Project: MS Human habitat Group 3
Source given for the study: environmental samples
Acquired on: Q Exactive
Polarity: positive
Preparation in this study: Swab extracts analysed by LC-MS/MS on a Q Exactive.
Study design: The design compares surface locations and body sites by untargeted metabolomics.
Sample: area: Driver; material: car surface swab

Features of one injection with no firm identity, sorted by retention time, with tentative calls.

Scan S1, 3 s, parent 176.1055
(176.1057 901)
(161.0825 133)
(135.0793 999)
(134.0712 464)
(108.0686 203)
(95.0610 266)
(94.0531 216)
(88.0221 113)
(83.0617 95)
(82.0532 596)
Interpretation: Low-mass fragments fit 161.0825 C8H9N4+, 134.0712 C7H8N3+.

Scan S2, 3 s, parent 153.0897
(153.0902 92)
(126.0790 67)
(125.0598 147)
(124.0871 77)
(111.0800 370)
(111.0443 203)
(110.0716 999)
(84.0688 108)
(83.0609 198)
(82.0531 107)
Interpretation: C9H13O2+; most likely C9H12O2 as [M+H]+. No structure assigned.

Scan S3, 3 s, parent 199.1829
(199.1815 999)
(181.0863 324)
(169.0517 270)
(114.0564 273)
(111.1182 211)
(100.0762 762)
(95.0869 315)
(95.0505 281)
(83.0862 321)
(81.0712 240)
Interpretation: Low-mass fragments fit 100.0762 C5H10NO+, 83.0862 C6H11+.

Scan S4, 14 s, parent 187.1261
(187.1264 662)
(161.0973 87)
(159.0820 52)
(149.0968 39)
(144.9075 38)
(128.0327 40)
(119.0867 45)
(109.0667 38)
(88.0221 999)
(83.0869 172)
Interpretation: [M+H]+ of C9H18N2S, probably 3-cyclohexyl-1,1-dimethylthiourea, CN(C)C(=S)NC1CCCCC1. A better scan would help confirm this. (p = 0.73).
Peak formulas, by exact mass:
- 88.0221: C3H6NS+ (C6H13N lost)
- 187.1264: C9H19N2S+ (precursor)
Candidates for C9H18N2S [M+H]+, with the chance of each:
- 3-cyclohexyl-1,1-dimethylthiourea, CN(C)C(=S)NC1CCCCC1: 73%
- other: 27%

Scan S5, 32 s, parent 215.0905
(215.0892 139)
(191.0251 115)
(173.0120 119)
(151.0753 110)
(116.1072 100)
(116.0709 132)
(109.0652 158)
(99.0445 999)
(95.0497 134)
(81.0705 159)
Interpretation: Tentative composition C10H15O5+. Another ion of the same compound would help confirm this. (p = 0.85).
Peak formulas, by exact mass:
- 81.0705: C6H9+
- 95.0497: C6H7O+
- 99.0445: C5H7O2+
- 109.0652: C7H9O+
- 151.0753: C9H11O2+ (CH2O2 + H2O lost)
- 215.0892: C10H15O5+ (precursor)

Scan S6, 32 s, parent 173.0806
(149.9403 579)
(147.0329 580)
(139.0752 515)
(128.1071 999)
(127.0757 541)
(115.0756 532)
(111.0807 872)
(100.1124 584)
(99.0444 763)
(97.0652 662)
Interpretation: Ion formula C8H13O4+; adduct and structure open. A better scan would help confirm this. (p = 0.97).
Peak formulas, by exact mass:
- 97.0652: C6H9O+ (C2H4O3 lost)
- 99.0444: C5H7O2+ (C3H6O2 lost)
- 111.0807: C7H11O+ (CH2O3 lost)
- 115.0756: C6H11O2+ (C2H2O2 lost)
- 127.0757: C7H11O2+ (CH2O2 lost)

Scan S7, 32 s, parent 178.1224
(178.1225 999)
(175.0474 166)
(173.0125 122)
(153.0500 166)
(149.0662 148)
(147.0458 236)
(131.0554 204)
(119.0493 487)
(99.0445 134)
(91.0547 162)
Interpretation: C11H16NO+; most likely C11H15NO as [M+H]+. No structure assigned.

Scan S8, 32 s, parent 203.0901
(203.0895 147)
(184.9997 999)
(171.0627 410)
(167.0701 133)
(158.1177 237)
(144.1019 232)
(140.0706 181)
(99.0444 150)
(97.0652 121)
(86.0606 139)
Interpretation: Mass differences fit 2 H2O to 167.0701. Low-mass fragments fit 140.0706 C7H10NO2+, 99.0444 C5H7O2+, 97.0652 C6H9O+, 86.0606 C4H8NO+.

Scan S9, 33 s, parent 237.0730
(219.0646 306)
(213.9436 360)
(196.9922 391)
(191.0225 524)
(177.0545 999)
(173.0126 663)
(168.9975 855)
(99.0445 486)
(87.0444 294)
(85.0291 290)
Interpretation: Tentative composition C10H14NaO5+. Another ion of the same compound would help confirm this. Some main peaks are unassigned, so the spectrum may be mixed.

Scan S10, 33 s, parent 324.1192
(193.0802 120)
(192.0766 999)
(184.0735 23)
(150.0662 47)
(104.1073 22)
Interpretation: Mass differences fit C5H8O4 to 192.0766. Formula candidates: C14H18N3O6+ (84% of fragment height). If right, neutral C14H17N3O6, [M+H]+. If C14H18N3O6+: peaks explained: 192.0766 C9H10N3O2+, 150.0662 C7H8N3O+.

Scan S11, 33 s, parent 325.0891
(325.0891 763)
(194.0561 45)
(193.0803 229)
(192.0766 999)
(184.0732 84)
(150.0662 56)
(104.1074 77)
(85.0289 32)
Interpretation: Tentative composition C13H18NaO8+. (p = 0.85)

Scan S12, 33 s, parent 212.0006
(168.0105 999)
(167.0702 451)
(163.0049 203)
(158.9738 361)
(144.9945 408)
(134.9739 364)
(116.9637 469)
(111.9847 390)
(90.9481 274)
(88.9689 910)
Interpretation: Probably not a sample metabolite as such: iron adduct ion, FeC7H10NO3+. (p = 0.93)

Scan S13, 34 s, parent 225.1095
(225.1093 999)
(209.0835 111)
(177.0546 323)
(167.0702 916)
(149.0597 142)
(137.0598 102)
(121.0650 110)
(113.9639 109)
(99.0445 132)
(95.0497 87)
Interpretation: Tentative composition C10H18NaO4+.

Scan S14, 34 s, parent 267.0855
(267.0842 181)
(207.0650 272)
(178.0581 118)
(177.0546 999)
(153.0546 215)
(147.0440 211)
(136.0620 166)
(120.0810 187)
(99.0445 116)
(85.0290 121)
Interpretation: Mass differences fit C2H4O2 to 207.0650. Low-mass fragments fit 153.0546 C8H9O3+, 136.0620 C5H6N5+, 120.0810 C8H10N+, 99.0445 C5H7O2+, 85.0290 C4H5O2+. Formula candidates: C13H15O6+ (62% of fragment height).

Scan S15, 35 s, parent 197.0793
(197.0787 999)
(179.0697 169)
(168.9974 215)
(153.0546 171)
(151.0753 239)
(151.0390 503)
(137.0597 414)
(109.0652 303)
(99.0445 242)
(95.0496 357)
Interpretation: Tentative composition C8H14NaO4+. Another ion of the same compound would help confirm this. (p = 0.76).
Peak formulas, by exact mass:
- 95.0496: C6H7O+
- 99.0445: C5H7O2+ (C3H7NaO2 lost)
- 109.0652: C7H9O+ (CH5NaO3 lost)
- 137.0597: C8H9O2+ (H5NaO2 lost)
- 197.0787: C8H14NaO4+ (precursor)

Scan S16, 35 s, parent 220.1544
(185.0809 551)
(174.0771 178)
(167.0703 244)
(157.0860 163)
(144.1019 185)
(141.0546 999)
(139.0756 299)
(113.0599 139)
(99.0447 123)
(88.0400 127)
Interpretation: Ion formula C10H22NO4+; adduct and structure open. Another ion of the same compound would help confirm this. Some main peaks are unassigned, so the spectrum may be mixed.

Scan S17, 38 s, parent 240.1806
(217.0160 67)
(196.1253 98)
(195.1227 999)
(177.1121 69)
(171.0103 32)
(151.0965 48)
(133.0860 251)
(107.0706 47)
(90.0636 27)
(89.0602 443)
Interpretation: [M+NH4]+ of C10H22O5, probably 3,6,9,12-Tetraoxatetradecan-1-ol, CCOCCOCCOCCOCCO. Likely class: Organooxygen compounds. (p = 0.72).
Peak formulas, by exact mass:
- 89.0602: C4H9O2+
- 107.0706: C4H11O3+ (*OCCOCCO)
- 151.0965: C6H15O4+ (*OCCOCCOCCO)
- 177.1121: C8H17O4+ (C2H9NO lost)
- 195.1227: C8H19O5+ (C2H7N lost)
Candidates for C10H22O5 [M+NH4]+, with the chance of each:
- 3,6,9,12-Tetraoxatetradecan-1-ol, CCOCCOCCOCCOCCO: 72%
- other: 28%

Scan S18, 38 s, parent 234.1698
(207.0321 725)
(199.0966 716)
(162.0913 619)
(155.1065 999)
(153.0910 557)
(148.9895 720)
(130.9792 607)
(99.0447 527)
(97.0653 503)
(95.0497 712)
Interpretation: C11H24NO4+; most likely C11H20O4 as [M+NH4]+. No structure assigned. Some main peaks are unassigned, so the spectrum may be mixed.

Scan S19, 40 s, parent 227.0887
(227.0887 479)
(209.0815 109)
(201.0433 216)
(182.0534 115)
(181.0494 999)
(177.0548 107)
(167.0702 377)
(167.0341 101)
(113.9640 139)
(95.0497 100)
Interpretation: Ion formula C9H16NaO5+; adduct and structure open. Another ion of the same compound would help confirm this. Some main peaks are unassigned, so the spectrum may be mixed.

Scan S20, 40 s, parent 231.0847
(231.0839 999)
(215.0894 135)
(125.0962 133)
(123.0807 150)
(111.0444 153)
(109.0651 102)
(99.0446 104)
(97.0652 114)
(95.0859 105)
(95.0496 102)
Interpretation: Low-mass fragments fit 111.0444 C6H7O2+, 109.0651 C7H9O+, 97.0652 C6H9O+, 95.0859 C7H11+, 95.0496 C6H7O+.

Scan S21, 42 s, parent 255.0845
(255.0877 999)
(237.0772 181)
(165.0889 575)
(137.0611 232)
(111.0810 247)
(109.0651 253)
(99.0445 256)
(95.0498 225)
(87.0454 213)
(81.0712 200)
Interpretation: Low-mass fragments fit 111.0810 C7H11O+, 109.0651 C7H9O+, 99.0445 C5H7O2+, 95.0498 C6H7O+.

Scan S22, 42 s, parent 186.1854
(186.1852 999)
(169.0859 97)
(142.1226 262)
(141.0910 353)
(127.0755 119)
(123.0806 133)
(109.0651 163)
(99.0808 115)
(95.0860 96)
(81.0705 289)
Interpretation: Ion formula C11H24NO+; adduct and structure open. A better scan would help confirm this.

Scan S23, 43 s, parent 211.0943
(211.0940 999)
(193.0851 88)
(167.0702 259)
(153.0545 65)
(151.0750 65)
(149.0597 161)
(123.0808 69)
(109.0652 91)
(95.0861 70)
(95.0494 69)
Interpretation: Tentative composition C9H16NaO4+. A better scan would help confirm this.

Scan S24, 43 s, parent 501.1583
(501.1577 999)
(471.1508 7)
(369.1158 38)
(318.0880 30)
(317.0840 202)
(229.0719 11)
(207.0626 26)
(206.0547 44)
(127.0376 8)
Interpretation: [M+Na]+ of C20H30O13; a weak lead is COc1cc(OC)c(OC2OC(COC3OCC(O)(CO)C3O)C(O)C(O)C2O)c(OC)c1 or something close to it. Likely class: Organooxygen compounds. (p = 0.51).
Peak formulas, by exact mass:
- 206.0547: C9H11NaO4+•
- 207.0626: C9H12NaO4+
- 317.0840: C11H18NaO9+
- 369.1158: C15H22NaO9+
- 501.1577: C20H30NaO13+ (precursor)

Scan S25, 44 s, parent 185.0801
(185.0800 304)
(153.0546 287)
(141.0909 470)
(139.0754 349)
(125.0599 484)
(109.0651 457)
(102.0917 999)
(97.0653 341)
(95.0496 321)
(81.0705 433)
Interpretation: C9H13O4+; most likely C9H12O4 as [M+H]+. No structure assigned. (p = 0.78).
Peak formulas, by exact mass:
- 81.0705: C6H9+
- 95.0496: C6H7O+ (C3H6O3 lost)
- 97.0653: C6H9O+ (C3H4O3 lost)
- 109.0651: C7H9O+ (C2H4O3 lost)
- 125.0599: C7H9O2+ (C2H4O2 lost)
- 139.0754: C8H11O2+ (CH2O2 lost)
- 141.0909: C8H13O2+ (CO2 lost)
- 153.0546: C8H9O3+ (CH4O lost)
- 185.0800: C9H13O4+ (precursor)
Candidates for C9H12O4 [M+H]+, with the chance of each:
- Vanylglycol, COc1cc(C(O)CO)ccc1O: 15%
- other: 85%

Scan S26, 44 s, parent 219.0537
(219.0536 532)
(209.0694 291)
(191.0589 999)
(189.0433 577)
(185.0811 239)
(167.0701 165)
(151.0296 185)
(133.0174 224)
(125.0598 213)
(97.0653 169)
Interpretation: Mass differences fit CO to 191.0589, CH2O to 189.0433. Low-mass fragments fit 125.0598 C7H9O2+, 97.0653 C6H9O+.

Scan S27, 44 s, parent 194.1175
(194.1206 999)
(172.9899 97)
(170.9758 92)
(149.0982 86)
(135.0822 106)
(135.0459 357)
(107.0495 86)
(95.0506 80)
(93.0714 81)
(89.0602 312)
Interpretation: Low-mass fragments fit 107.0495 C7H7O+, 89.0602 C4H9O2+.

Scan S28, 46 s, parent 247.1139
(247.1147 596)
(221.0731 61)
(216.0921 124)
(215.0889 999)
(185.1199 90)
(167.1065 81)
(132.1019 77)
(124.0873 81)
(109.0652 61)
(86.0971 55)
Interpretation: Mass differences fit CH4O to 215.0889. Low-mass fragments fit 109.0652 C7H9O+.

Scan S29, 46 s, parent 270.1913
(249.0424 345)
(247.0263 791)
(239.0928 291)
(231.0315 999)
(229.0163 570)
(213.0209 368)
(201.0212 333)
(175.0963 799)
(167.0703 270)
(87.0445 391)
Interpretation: Tentative composition C11H28NO6+. A better scan would help confirm this. Some main peaks are unassigned, so the spectrum may be mixed.

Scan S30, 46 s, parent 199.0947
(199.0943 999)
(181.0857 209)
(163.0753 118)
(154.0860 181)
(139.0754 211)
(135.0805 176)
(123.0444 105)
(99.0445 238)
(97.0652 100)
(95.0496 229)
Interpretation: Low-mass fragments fit 123.0444 C7H7O2+.
